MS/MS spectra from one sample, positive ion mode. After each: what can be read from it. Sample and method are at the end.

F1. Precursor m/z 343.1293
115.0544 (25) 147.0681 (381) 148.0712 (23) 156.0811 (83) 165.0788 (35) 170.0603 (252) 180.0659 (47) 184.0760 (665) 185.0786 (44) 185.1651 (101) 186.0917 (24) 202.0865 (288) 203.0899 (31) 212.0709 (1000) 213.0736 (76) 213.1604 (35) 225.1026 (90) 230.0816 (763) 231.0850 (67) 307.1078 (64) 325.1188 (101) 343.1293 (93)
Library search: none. Formula: undetermined. Neutral losses: H2O to 325.1188. Fragments with one fitting formula: 156.0811 C11H10N+. RT 2.9 min.

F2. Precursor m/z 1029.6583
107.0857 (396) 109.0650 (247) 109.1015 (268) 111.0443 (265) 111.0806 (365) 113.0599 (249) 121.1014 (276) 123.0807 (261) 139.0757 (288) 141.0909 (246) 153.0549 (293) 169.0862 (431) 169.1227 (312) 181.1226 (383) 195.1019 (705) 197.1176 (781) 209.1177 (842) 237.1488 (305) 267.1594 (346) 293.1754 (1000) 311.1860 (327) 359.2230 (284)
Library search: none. Formula: undetermined. Fragments with one fitting formula: 169.1227 C10H17O2+, 153.0549 C8H9O3+, 121.1014 C9H13+, 113.0599 C6H9O2+, 111.0806 C7H11O+, 111.0443 C6H7O2+, 109.1015 C8H13+, 109.0650 C7H9O+, 107.0857 C8H11+. RT 6.2 min.

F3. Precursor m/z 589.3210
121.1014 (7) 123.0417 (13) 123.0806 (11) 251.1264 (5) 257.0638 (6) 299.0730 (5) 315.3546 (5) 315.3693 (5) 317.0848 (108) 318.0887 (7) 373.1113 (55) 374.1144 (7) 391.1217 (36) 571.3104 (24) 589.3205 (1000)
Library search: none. Ranked ion formulas (unconfirmed): C27H50NaO12+, score 0.08. Neutral losses: H2O to 571.3104. Fragments with one fitting formula: 121.1014 C9H13+. RT 6.3 min.

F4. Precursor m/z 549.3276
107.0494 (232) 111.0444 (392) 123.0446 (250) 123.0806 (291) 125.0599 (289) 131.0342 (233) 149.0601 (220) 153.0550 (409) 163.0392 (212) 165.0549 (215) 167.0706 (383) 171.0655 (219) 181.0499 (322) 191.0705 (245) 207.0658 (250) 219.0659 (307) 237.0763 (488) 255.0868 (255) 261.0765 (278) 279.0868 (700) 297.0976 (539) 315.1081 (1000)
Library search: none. Formula: undetermined. Fragments with one fitting formula: 153.0550 C8H9O3+, 125.0599 C7H9O2+, 111.0444 C6H7O2+, 107.0494 C7H7O+. RT 6.3 min.

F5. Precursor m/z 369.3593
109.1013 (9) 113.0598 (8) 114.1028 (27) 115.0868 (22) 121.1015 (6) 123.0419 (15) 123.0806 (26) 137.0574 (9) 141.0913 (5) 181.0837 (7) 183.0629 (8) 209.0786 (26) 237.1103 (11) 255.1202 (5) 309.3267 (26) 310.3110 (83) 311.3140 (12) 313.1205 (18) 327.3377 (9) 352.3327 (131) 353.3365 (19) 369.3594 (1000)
Likely formula C21H44N4O ([M+H]+, ion C21H45N4O+). RT 7.1 min.
Peaks: 109.1013 = C8H13+; 114.1028 = C5H12N3+; 115.0868 = C5H11N2O+; 121.1015 = C9H13+; 309.3267 = C20H41N2+; 310.3110 = C20H40NO+; 327.3377 = C20H43N2O+; 352.3327 = C21H42N3O+; 369.3594 = C21H45N4O+ (precursor)
Candidates for C21H44N4O [M+H]+, with the chance of each: 30% N-[4-(diaminomethylideneamino)butyl]hexadecanamide, CCCCCCCCCCCCCCCC(=O)NCCCCN=C(N)N; 4% N-[1-(diaminomethylideneamino)butyl]hexadecanamide, CCCCCCCCCCCCCCCC(=O)NC(CCC)N=C(N)N; 66% not listed

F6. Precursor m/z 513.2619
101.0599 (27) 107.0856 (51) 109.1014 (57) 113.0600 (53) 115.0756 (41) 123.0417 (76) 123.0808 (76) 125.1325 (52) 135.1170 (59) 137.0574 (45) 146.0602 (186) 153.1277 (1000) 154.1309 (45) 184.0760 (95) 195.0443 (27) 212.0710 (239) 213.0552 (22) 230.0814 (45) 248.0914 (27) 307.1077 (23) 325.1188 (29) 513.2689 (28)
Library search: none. Formula: undetermined. Fragments with one fitting formula: 153.1277 C10H17O+, 135.1170 C10H15+, 125.1325 C9H17+, 113.0600 C6H9O2+, 109.1014 C8H13+, 107.0856 C8H11+. RT 7.1 min.

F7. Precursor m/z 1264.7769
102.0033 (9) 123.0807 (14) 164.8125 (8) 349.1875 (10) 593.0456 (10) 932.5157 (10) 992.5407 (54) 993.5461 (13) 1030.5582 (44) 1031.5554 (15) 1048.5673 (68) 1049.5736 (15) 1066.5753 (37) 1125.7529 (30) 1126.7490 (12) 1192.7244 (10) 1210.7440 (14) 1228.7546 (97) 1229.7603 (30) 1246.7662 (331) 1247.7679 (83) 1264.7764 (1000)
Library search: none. Formula: undetermined. Neutral losses: H2O to 1246.7662, 2 H2O to 1228.7546. RT 7.3 min.

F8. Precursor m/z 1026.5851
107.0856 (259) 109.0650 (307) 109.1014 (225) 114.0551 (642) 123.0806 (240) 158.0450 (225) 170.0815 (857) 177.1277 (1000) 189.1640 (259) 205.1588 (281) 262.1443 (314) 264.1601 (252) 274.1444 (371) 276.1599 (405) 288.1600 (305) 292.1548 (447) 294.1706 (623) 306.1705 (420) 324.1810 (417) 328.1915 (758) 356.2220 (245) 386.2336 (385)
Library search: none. Formula: undetermined. Fragments with one fitting formula: 170.0815 C8H12NO3+, 114.0551 C5H8NO2+, 109.1014 C8H13+, 109.0650 C7H9O+, 107.0856 C8H11+. RT 7.3 min.

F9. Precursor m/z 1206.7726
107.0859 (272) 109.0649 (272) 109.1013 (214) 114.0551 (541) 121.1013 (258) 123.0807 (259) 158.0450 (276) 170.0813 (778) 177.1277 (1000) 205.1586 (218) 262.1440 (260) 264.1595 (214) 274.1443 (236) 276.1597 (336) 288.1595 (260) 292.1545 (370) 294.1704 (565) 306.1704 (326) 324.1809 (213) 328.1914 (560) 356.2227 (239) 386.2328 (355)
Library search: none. Formula: undetermined. Fragments with one fitting formula: 170.0813 C8H12NO3+, 121.1013 C9H13+, 114.0551 C5H8NO2+, 109.1013 C8H13+, 109.0649 C7H9O+, 107.0859 C8H11+. RT 7.3 min.

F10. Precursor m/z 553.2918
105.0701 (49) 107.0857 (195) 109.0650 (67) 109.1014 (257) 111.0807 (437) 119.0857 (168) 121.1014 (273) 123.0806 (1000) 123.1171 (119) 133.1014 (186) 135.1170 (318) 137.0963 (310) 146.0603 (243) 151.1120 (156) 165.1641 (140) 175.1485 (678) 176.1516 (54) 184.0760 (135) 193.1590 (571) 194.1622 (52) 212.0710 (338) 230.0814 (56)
[M+H]+ of C31H40N2O7; a weak lead is Manumycin D, CCCCC(C)C=C(C)C=C(C)C(=O)NC1=CC(O)(C=CC=CC=CC(=O)NC2=C(O)CCC2=O)C(O)CC1=O or something close to it. RT 7.5 min.
Peaks: 105.0701 = C8H9+; 107.0857 = C8H11+; 109.0650 = C7H9O+; 109.1014 = C8H13+; 111.0807 = C7H11O+; 119.0857 = C9H11+; 121.1014 = C9H13+; 123.1171 = C9H15+; 133.1014 = C10H13+; 135.1170 = C10H15+; 137.0963 = C9H13O+; 146.0603 = C9H8NO+; 151.1120 = C10H15O+; 165.1641 = C12H21+; 175.1485 = C13H19+; 184.0760 = C12H10NO+; 193.1590 = C13H21O+; 212.0710 = C13H10NO2+; 230.0814 = C13H12NO3+
Candidates for C31H40N2O7 [M+H]+, with the chance of each: 29% Manumycin D, CCCCC(C)C=C(C)C=C(C)C(=O)NC1=CC(O)(C=CC=CC=CC(=O)NC2=C(O)CCC2=O)C(O)CC1=O; 71% not listed

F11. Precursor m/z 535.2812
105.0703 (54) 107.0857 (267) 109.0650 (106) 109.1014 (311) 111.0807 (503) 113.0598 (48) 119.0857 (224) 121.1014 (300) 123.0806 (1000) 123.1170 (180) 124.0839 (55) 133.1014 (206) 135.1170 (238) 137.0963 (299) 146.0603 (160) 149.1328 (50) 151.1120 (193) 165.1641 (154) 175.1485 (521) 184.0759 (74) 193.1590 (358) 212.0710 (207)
Tentative composition C31H39N2O6+. Another ion of the same compound would help confirm this. RT 7.5 min.
Peaks: 105.0703 = C8H9+; 107.0857 = C8H11+; 109.0650 = C7H9O+; 109.1014 = C8H13+; 111.0807 = C7H11O+; 113.0598 = C6H9O2+; 119.0857 = C9H11+; 121.1014 = C9H13+; 123.1170 = C9H15+; 133.1014 = C10H13+; 135.1170 = C10H15+; 137.0963 = C9H13O+; 146.0603 = C9H8NO+; 149.1328 = C11H17+; 151.1120 = C10H15O+; 165.1641 = C12H21+; 175.1485 = C13H19+; 184.0759 = C12H10NO+; 193.1590 = C13H21O+; 212.0710 = C13H10NO2+

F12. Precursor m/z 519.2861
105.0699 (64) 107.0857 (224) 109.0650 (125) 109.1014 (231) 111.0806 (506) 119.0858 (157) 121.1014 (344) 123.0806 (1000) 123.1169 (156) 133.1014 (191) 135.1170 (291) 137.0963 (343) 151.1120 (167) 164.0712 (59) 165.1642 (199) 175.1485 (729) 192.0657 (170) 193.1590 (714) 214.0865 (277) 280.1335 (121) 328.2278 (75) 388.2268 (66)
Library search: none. Ranked ion formulas (unconfirmed): C31H39N2O5+, score 0.15. Fragments with one fitting formula: 165.1642 C12H21+, 151.1120 C10H15O+, 137.0963 C9H13O+, 135.1170 C10H15+, 133.1014 C10H13+, 123.1169 C9H15+, 121.1014 C9H13+, 119.0858 C9H11+, 111.0806 C7H11O+, 109.1014 C8H13+, 109.0650 C7H9O+, 107.0857 C8H11+, 105.0699 C8H9+. RT 8.0 min.

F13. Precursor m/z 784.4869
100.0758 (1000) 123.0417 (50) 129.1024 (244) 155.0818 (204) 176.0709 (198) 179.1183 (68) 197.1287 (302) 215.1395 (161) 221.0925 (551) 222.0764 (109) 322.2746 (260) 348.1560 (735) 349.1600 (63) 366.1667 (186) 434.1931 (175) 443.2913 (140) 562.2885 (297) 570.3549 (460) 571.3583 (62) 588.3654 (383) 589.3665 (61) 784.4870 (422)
Tentative composition C42H66N5O9+. RT 8.2 min.
Peaks: 100.0758 = C5H10NO+; 129.1024 = C6H13N2O+; 155.0818 = C7H11N2O2+; 176.0709 = C10H10NO2+; 179.1183 = C10H15N2O+; 197.1287 = C10H17N2O2+; 215.1395 = C10H19N2O3+; 221.0925 = C11H13N2O3+; 322.2746 = C20H36NO2+; 348.1560 = C17H22N3O5+; 366.1667 = C17H24N3O6+; 434.1931 = C21H28N3O7+; 443.2913 = C26H39N2O4+; 562.2885 = C27H40N5O8+; 570.3549 = C32H48N3O6+; 784.4870 = C42H66N5O9+ (precursor)

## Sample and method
Organism or sample type: Streptomyces sp.
Mass spectrometer: Q Exactive
Time: 14 days
Method: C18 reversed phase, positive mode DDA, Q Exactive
Material: culture extract
Extract: methanol
Medium: ISP-2 agar
Title: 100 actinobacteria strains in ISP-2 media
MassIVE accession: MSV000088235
